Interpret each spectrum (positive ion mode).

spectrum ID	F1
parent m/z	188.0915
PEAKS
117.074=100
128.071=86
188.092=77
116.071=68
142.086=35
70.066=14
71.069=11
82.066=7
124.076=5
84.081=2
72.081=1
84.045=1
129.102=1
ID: Likely formula C8H13NO4 ([M+H]+, ion C8H14NO4+). Class: Carboxylic acids and derivatives. Observed at 131 s.
Annotated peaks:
  188.092 C8H14NO4+ (precursor)
  142.086 C7H12NO2+ loss of CH2O2
  128.071 C6H10NO2+ loss of C2H4O2
  124.076 C7H10NO+ loss of CH2O2 + H2O
  116.071 C5H10NO2+ loss of C3H4O2
  82.066 C5H8N+ loss of C3H6O4
  70.066 C4H8N+ loss of C4H6O4
Candidates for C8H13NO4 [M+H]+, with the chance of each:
  1-(2-carboxyethyl)pyrrolidine-2-carboxylic acid, O=C(O)CCN1CCCC1C(=O)O: 0.45
  6-(carboxymethyl)piperidine-2-carboxylic acid, O=C(O)CC1CCCC(C(=O)O)N1: 0.03
  something else: 0.52

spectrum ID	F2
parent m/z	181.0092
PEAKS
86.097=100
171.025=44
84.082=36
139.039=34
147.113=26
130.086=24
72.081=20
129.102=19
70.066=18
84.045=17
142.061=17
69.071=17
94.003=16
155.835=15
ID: No confident formula. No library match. Observed at 133 s.

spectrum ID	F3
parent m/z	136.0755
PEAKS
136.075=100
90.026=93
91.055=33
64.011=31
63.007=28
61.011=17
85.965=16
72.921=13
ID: Tentative composition C8H10NO+. Observed at 134 s.

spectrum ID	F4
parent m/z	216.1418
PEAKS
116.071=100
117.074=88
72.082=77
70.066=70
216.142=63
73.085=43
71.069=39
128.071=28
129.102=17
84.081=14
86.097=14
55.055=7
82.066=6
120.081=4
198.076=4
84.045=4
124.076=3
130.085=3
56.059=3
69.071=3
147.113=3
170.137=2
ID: Likely Valylproline, CC(C)C(N)C(=O)N1CCCC1C(=O)O or a close isomer (C10H18N2O3, [M+H]+). Class: Carboxylic acids and derivatives. The selected precursor is its M+1 isotope peak. Observed at 138 s.

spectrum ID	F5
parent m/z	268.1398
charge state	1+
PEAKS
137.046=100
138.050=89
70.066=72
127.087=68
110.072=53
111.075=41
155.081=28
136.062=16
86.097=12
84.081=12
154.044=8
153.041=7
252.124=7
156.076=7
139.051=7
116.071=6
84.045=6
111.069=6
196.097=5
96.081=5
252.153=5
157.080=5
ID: Tentative composition C11H18N5O3+. Observed at 138 s.
Annotated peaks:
  156.076 C6H10N3O2+ loss of C5H8N2O
  153.041 C5H5N4O2+ loss of C6H13NO
  137.046 C5H5N4O+ loss of C6H13NO2
  136.062 C5H6N5+ loss of C6H12O3
  127.087 C6H11N2O+ loss of C5H7N3O2
  116.071 C5H10NO2+ loss of C6H8N4O
  110.072 C5H8N3+ loss of C6H10N2O3
  96.081 C6H10N+ loss of C5H8N4O3
  86.097 C5H12N+ loss of C6H6N4O3
  84.081 C5H10N+ loss of C6H8N4O3
  84.045 C4H6NO+ loss of C7H12N4O2
  70.066 C4H8N+ loss of C7H10N4O3

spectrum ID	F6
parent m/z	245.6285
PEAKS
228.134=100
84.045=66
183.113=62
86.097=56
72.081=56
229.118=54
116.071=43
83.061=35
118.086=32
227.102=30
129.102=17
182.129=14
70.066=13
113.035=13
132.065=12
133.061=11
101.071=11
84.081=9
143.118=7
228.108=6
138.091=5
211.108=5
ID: No confident formula. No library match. Observed at 138 s.

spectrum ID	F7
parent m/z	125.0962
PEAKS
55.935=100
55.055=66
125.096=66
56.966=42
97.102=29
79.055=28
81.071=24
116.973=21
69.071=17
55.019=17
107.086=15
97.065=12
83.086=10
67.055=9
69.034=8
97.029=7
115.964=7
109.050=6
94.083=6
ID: Composition C8H13O+; not identified further. Observed at 149 s.
Annotated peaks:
  125.096 C8H13O+ (precursor)
  107.086 C8H11+ loss of H2O
  97.102 C7H13+ loss of CO
  97.065 C6H9O+ loss of C2H4
  83.086 C6H11+ loss of C2H2O
  81.071 C6H9+ loss of C2H4O
  79.055 C6H7+ loss of C2H6O
  69.071 C5H9+ loss of C3H4O
  69.034 C4H5O+ loss of C4H8
  67.055 C5H7+ loss of C3H6O
  55.055 C4H7+ loss of C4H6O
  55.019 C3H3O+ loss of C5H10

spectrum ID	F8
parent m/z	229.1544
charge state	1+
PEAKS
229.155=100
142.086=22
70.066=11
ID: Tentative composition C11H21N2O3+. Class: Carboxylic acids and derivatives. Observed at 155 s.
Annotated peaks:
  229.155 C11H21N2O3+ (precursor)
  142.086 C7H12NO2+ loss of C4H9NO
  70.066 C4H8N+ loss of C7H13NO3

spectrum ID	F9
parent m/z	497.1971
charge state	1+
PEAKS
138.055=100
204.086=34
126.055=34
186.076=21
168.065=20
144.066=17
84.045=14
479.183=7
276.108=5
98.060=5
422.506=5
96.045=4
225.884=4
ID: Likely (NAG)(NAM)-None, CC(=O)NC1C(OC2C(CO)OC(O)C(NC(C)=O)C2OC(C)C(=O)O)OC(CO)C(O)C1O or a close isomer (C19H32N2O13, [M+H]+). Class: Organooxygen compounds. Observed at 160 s.
Annotated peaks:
  276.108 C11H18NO7+
  204.086 C8H14NO5+
  186.076 C8H12NO4+
  168.065 C8H10NO3+
  144.066 C6H10NO3+
  138.055 C7H8NO2+
  126.055 C6H8NO2+
  98.060 C5H8NO+
  96.045 C5H6NO+
  84.045 C4H6NO+
Candidates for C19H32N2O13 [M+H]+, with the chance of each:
  (NAG)(NAM)-None, CC(=O)NC1C(OC2C(CO)OC(O)C(NC(C)=O)C2OC(C)C(=O)O)OC(CO)C(O)C1O: 0.24
  beta-MurNAc-(1->4)-GlcpNAc, CC(=O)NC1C(O)OC(CO)C(OC2OC(CO)C(O)C(OC(C)C(=O)O)C2NC(C)=O)C1O: 0.15
  something else: 0.61

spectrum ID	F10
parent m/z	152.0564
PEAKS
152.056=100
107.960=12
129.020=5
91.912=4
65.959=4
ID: Composition C5H6N5O+; not identified further. A better scan would help confirm this. Observed at 168 s.

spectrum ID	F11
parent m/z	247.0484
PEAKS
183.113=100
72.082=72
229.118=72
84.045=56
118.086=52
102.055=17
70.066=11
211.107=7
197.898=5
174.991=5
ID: Small ions: 102.055 C4H8NO2+, 84.045 C4H6NO+. No confident formula. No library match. Observed at 177 s.

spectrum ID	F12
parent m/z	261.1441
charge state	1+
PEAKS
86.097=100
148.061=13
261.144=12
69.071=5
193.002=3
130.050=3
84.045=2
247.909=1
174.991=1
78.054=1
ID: Likely Leu-Glu, CC(C)CC(N)C(=O)NC(CCC(=O)O)C(=O)O or a close isomer (C11H20N2O5, [M+H]+). Class: Carboxylic acids and derivatives. Observed at 182 s.
Annotated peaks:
  261.144 C11H21N2O5+ (precursor)
  148.061 C5H10NO4+ loss of C6H11NO
  86.097 C5H12N+ loss of C6H9NO5
  69.071 C5H9+ loss of C6H12N2O5
Candidates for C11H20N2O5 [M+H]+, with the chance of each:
  Leu-Glu, CC(C)CC(N)C(=O)NC(CCC(=O)O)C(=O)O: 0.88
  something else: 0.12

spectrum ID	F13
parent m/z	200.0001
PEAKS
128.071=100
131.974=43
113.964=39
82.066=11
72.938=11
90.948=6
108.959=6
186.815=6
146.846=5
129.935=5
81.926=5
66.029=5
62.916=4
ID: Likely inorganic or metal-containing ion. Observed at 184 s.

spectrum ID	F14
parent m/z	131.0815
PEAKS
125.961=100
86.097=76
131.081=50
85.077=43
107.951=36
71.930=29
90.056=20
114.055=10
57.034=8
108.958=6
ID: Tentative composition C5H11N2O2+. A better scan would help confirm this. Some main peaks are unassigned, so the spectrum may be mixed. Observed at 188 s.

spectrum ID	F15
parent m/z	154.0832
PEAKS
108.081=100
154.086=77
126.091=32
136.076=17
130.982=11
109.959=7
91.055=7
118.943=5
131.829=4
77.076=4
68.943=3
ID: Likely formula C8H11NO2 ([M+H]+, ion C8H12NO2+). Observed at 188 s.
Annotated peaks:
  154.086 C8H12NO2+ (precursor)
  136.076 C8H10NO+ loss of H2O
  126.091 C7H12NO+ loss of CO
  108.081 C7H10N+ loss of CH2O2
  91.055 C7H7+ loss of CH5NO2

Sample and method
MS platform: Q Exactive
Method: iterative inclusion list acquisition
Material: sewage sludge
Study: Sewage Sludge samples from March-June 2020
